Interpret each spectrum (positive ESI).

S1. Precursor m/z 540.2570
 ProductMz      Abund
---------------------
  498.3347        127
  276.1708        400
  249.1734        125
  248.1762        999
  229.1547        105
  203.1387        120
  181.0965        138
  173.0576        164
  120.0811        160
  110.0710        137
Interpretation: Not annotated. tR 259 s.

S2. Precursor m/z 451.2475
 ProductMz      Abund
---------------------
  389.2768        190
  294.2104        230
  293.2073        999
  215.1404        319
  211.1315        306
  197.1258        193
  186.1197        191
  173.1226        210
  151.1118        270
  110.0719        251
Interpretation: Unknown. tR 265 s.

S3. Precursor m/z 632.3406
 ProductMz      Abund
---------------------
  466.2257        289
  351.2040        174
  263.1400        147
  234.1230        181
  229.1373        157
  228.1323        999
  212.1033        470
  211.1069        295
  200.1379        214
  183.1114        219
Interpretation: No confident match or formula. tR 266 s.

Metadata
Organism or sample type: Mus musculus
Instrument: maXis
Health: healthy
Material: caecum
Method: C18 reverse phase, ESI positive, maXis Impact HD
Extract: methanol-water (7:3)
Background: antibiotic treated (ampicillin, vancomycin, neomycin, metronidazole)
Treatment: gavage of Taurocholic acid
Project: Antibiotic Mice All Tissue
MassIVE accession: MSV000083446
